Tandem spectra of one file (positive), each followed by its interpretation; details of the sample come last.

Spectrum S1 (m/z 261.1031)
peakList = {144.0444: (0.029, "C9H6NO+"), 160.0757: 0.015, 216.0809: (0.072, "C16H10N+ (loss of CH3NO)"), 218.0969: 0.006, 232.0987: 0.007, 233.1075: (0.105, "C16H13N2+ (loss of CO)"), 234.0907: 0.006, 243.0917: (0.159, "C17H11N2+ (loss of H2O)"), 261.1022: (1.000, "C17H13N2O+ (precursor)")}
Likely formula C17H12N2O ([M+H]+, ion C17H13N2O+). RT 11.2 min.
Candidates for C17H12N2O [M+H]+, with the chance of each: 3-(1H-indol-3-ylmethylidene)-1H-indol-2-one, O=C1Nc2ccccc2C1=Cc1c[nH]c2ccccc12 (5%) | 3-(1H-indol-6-ylmethylidene)-1H-indol-2-one, O=C1Nc2ccccc2C1=Cc1ccc2cc[nH]c2c1 (4%) | 3-(1H-indol-3-yl)-1H-indole-2-carbaldehyde, O=Cc1[nH]c2ccccc2c1-c1c[nH]c2ccccc12 (3%) | other (88%)

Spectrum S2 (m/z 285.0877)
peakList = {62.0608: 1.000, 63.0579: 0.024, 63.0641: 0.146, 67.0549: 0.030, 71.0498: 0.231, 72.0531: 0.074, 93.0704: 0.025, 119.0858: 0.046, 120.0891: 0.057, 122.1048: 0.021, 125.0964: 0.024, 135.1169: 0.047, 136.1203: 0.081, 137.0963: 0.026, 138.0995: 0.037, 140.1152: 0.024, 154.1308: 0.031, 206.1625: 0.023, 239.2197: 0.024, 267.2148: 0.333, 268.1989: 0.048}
Fragments with one fitting formula: 71.0498 C4H7O+, 62.0608 C2H8NO+. RT 11.2 min.

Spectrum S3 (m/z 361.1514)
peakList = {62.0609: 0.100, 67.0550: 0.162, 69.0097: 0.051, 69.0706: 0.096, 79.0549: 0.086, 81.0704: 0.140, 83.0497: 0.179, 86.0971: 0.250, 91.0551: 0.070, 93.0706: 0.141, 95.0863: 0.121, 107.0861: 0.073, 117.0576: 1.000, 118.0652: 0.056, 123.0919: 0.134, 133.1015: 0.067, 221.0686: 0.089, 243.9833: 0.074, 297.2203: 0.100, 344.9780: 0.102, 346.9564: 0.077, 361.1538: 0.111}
Fragments with one fitting formula: 133.1015 C10H13+, 123.0919 C7H11N2+, 118.0652 C8H8N+, 107.0861 C8H11+, 95.0863 C7H11+, 93.0706 C7H9+, 86.0971 C5H12N+, 83.0497 C5H7O+, 81.0704 C6H9+, 79.0549 C6H7+, 69.0706 C5H9+, 67.0550 C5H7+. Possible markers: 86.0971 (leucine or isoleucine immonium). RT 11.2 min.

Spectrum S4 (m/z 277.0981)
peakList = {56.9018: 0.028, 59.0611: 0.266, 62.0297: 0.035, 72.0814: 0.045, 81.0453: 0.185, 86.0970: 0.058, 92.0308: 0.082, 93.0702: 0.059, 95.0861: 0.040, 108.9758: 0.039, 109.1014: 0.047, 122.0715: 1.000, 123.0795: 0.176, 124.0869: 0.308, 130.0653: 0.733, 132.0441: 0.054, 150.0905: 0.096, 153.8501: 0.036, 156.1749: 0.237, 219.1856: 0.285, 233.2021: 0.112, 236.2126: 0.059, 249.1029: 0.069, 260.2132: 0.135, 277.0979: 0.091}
Fragments with one fitting formula: 130.0653 C9H8N+, 124.0869 C6H10N3+, 122.0715 C6H8N3+, 93.0702 C7H9+, 86.0970 C5H12N+, 81.0453 C4H5N2+, 59.0611 C2H7N2+. Possible markers: 130.0653 (indole methylene). RT 11.3 min.

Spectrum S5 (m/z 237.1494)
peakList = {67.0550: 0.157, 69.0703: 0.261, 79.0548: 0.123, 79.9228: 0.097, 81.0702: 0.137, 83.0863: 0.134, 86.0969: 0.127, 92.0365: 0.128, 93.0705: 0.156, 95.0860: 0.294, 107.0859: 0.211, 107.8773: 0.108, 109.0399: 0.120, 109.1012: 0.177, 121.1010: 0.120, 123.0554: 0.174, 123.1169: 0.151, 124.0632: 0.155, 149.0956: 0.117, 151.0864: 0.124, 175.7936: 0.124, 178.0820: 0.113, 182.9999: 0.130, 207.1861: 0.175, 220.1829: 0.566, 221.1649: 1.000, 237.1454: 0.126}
Fragments with one fitting formula: 123.1169 C9H15+, 121.1010 C9H13+, 109.1012 C8H13+, 107.0859 C8H11+, 95.0860 C7H11+, 93.0705 C7H9+, 86.0969 C5H12N+, 83.0863 C6H11+, 81.0702 C6H9+, 79.0548 C6H7+, 69.0703 C5H9+, 67.0550 C5H7+. RT 11.4 min.

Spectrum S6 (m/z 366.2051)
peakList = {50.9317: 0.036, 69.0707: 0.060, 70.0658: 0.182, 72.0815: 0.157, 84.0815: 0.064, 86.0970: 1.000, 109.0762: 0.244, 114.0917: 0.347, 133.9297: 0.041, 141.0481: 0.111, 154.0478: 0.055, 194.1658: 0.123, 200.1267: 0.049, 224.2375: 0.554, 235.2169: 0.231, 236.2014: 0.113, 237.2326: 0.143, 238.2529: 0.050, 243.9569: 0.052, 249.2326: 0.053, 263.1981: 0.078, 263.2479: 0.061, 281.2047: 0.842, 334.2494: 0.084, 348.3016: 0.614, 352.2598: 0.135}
Fragments with one fitting formula: 114.0917 C6H12NO+, 109.0762 C6H9N2+, 86.0970 C5H12N+, 84.0815 C5H10N+, 72.0815 C4H10N+, 70.0658 C4H8N+, 69.0707 C5H9+. Possible markers: 86.0970 (leucine or isoleucine immonium), 70.0658 (proline immonium). RT 11.5 min.

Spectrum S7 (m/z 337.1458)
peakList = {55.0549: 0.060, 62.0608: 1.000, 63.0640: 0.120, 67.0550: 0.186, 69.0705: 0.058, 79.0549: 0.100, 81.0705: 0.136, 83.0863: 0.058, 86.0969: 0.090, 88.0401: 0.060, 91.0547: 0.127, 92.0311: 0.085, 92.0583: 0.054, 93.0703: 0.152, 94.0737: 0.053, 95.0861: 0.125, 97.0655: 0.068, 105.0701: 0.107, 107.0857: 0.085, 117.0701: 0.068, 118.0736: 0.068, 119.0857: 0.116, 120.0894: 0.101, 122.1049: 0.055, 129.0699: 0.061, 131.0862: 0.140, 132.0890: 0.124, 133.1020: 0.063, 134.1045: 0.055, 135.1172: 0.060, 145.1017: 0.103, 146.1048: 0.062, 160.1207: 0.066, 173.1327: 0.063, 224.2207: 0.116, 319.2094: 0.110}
Fragments with one fitting formula: 173.1327 C13H17+, 145.1017 C11H13+, 135.1172 C10H15+, 133.1020 C10H13+, 131.0862 C10H11+, 129.0699 C10H9+, 119.0857 C9H11+, 117.0701 C9H9+, 107.0857 C8H11+, 105.0701 C8H9+, 97.0655 C6H9O+, 95.0861 C7H11+, 93.0703 C7H9+, 91.0547 C7H7+, 88.0401 C3H6NO2+, 86.0969 C5H12N+, 83.0863 C6H11+, 81.0705 C6H9+, 79.0549 C6H7+, 69.0705 C5H9+, 67.0550 C5H7+, 62.0608 C2H8NO+, 55.0549 C4H7+. RT 11.5 min.

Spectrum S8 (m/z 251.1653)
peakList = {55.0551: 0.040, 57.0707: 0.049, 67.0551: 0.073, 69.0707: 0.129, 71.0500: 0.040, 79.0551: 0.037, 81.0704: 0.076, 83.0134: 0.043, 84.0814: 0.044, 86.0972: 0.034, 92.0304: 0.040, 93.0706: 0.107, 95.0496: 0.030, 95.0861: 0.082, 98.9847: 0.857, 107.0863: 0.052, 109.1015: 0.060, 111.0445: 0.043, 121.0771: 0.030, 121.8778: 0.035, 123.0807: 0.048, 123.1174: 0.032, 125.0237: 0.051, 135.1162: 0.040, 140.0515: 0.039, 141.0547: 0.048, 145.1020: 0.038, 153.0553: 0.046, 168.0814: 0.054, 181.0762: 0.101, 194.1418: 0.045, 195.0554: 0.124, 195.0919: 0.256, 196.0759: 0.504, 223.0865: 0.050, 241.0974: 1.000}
Tentative composition C15H23O3+. This spectrum alone may not be enough to confirm it. Much of the strong signal is not assigned to this ion. RT 11.7 min.

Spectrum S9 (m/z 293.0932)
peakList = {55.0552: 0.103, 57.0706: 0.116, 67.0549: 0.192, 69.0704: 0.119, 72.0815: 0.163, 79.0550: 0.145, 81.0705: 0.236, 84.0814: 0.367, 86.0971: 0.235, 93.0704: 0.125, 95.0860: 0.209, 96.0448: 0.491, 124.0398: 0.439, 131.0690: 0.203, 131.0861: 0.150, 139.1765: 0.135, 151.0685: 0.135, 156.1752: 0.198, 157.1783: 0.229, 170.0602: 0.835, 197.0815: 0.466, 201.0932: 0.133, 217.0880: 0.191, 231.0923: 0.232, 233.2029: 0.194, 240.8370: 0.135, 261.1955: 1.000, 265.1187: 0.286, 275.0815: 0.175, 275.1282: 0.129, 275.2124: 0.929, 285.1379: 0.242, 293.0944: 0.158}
Fragments with one fitting formula: 131.0861 C10H11+, 124.0398 C6H6NO2+, 96.0448 C5H6NO+, 95.0860 C7H11+, 93.0704 C7H9+, 86.0971 C5H12N+, 84.0814 C5H10N+, 81.0705 C6H9+, 79.0550 C6H7+, 72.0815 C4H10N+, 69.0704 C5H9+, 67.0549 C5H7+, 57.0706 C4H9+. Possible markers: 86.0971 (leucine or isoleucine immonium), 84.0814 (lysine or pipecolate immonium). RT 12.0 min.

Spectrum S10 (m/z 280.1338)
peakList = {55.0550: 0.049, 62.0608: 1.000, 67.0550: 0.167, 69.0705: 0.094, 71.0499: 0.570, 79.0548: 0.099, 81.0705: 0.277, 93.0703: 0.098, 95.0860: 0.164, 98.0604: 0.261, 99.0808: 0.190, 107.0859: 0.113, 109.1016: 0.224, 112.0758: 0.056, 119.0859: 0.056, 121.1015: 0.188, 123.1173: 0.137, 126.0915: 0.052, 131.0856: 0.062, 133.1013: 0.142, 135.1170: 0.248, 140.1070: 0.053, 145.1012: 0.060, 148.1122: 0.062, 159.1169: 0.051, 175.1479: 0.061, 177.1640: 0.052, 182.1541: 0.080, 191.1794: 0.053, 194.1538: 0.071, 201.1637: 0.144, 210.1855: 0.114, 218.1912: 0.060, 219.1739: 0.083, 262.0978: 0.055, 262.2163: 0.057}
Formula candidates: C18H18NO2+, score 0.66. Under C18H18NO2+: fragment formulas: 159.1169 C12H15+, 148.1122 C10H14N+, 145.1012 C11H13+, 133.1013 C10H13+, 131.0856 C10H11+, 126.0915 C7H12NO+, 121.1015 C9H13+, 119.0859 C9H11+, 112.0758 C6H10NO+, 109.1016 C8H13+, 107.0859 C8H11+, 99.0808 C6H11O+, 98.0604 C5H8NO+, 95.0860 C7H11+, 93.0703 C7H9+, 81.0705 C6H9+, 79.0548 C6H7+, 71.0499 C4H7O+, 69.0705 C5H9+, 67.0550 C5H7+, 62.0608 C2H8NO+, 55.0550 C4H7+. RT 12.0 min.

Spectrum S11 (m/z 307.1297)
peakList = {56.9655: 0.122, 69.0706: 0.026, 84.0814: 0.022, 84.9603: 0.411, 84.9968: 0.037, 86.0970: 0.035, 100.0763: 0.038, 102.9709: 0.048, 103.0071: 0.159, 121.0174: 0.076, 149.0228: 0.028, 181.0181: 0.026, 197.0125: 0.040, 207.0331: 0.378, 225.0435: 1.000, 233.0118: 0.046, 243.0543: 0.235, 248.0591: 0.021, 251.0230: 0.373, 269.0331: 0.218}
Likely siloxane background ion. RT 12.3 min.

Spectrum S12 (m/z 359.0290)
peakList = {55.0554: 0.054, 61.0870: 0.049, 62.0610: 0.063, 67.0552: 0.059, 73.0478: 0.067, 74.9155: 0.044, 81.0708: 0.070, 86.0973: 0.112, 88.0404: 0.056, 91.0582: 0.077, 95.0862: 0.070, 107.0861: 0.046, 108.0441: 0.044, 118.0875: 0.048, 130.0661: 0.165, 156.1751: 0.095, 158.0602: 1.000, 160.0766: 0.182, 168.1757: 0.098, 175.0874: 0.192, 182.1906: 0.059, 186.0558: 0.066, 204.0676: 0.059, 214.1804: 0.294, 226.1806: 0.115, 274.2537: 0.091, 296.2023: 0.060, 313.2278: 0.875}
Fragments with one fitting formula: 156.1751 C10H22N+, 130.0661 C9H8N+, 95.0862 C7H11+. Possible markers: 130.0661 (indole methylene). RT 12.4 min.

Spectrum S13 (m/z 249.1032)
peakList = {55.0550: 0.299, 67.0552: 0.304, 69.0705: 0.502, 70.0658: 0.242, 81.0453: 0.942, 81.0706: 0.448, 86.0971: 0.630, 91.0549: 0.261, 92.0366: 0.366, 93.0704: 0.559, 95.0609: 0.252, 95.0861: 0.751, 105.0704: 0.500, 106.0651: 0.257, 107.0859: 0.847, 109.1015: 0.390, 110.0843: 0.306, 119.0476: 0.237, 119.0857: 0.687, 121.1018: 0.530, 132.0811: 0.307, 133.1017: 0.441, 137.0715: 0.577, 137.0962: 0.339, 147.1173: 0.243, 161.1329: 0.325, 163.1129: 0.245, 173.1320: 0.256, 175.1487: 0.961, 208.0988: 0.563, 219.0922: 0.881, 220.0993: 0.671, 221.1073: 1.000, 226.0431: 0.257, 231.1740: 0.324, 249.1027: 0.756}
Mass differences fit CH2O to 219.0922. Fragments with one fitting formula: 161.1329 C12H17+, 147.1173 C11H15+, 137.0962 C9H13O+, 133.1017 C10H13+, 121.1018 C9H13+, 119.0857 C9H11+, 109.1015 C8H13+, 107.0859 C8H11+, 105.0704 C8H9+, 95.0861 C7H11+, 95.0609 C5H7N2+, 93.0704 C7H9+, 91.0549 C7H7+, 86.0971 C5H12N+, 81.0706 C6H9+, 81.0453 C4H5N2+, 70.0658 C4H8N+, 69.0705 C5H9+. Possible markers: 91.0549 (benzyl or tropylium), 86.0971 (leucine or isoleucine immonium), 70.0658 (proline immonium). RT 12.5 min.

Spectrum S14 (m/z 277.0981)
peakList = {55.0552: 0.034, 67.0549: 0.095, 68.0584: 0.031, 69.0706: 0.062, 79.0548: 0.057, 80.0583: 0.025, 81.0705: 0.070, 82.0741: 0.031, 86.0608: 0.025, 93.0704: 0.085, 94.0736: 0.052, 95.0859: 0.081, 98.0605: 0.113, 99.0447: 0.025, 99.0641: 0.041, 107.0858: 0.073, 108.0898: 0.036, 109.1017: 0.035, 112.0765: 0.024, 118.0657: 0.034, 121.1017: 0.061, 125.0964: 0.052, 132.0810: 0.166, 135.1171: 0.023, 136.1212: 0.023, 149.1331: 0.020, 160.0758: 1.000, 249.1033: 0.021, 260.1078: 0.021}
Formula candidates: C17H13N2O2+, score 0.10. Fragments with one fitting formula: 125.0964 C8H13O+, 121.1017 C9H13+, 107.0858 C8H11+, 98.0605 C5H8NO+, 95.0859 C7H11+, 93.0704 C7H9+, 81.0705 C6H9+, 79.0548 C6H7+, 69.0706 C5H9+, 67.0549 C5H7+. RT 12.5 min.

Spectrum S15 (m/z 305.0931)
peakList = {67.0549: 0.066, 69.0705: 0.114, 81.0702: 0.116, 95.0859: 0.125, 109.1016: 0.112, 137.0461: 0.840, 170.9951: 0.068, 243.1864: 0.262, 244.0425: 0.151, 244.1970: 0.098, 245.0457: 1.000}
Fragments with one fitting formula: 137.0461 C5H5N4O+, 109.1016 C8H13+, 95.0859 C7H11+, 81.0702 C6H9+, 69.0705 C5H9+, 67.0549 C5H7+. RT 12.7 min.

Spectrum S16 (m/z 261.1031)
peakList = {69.0705: 0.006, 70.0660: 0.008, 90.0973: 0.006, 92.0367: 0.008, 95.0860: 0.009, 102.1420: 0.006, 114.0914: 0.009, 119.9242: 0.006, 129.0702: (0.008, "C10H9+"), 136.0752: 0.006, 144.0448: (0.013, "C9H6NO+"), 160.0747: 0.008, 172.1518: 0.007, 216.0810: (0.069, "C16H10N+ (loss of CH3NO)"), 229.0968: 0.016, 233.1075: (0.106, "C16H13N2+ (loss of CO)"), 243.0918: (0.133, "C17H11N2+ (loss of H2O)"), 261.1022: (1.000, "C17H13N2O+ (precursor)")}
Likely formula C17H12N2O ([M+H]+, ion C17H13N2O+). RT 13.3 min.
Candidates for C17H12N2O [M+H]+, with the chance of each: 3-(1H-indol-3-ylmethylidene)-1H-indol-2-one, O=C1Nc2ccccc2C1=Cc1c[nH]c2ccccc12 (5%) | 3-(1H-indol-6-ylmethylidene)-1H-indol-2-one, O=C1Nc2ccccc2C1=Cc1ccc2cc[nH]c2c1 (4%) | 3-(1H-indol-3-yl)-1H-indole-2-carbaldehyde, O=Cc1[nH]c2ccccc2c1-c1c[nH]c2ccccc12 (3%) | other (88%)

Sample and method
Sample origin: Caenorhabditis elegans
MS platform: Q Exactive HF
Run details: material: spent medium (exo-metabolome); genotype: wild type (N2); method: MS2 acquisition: prm
Project: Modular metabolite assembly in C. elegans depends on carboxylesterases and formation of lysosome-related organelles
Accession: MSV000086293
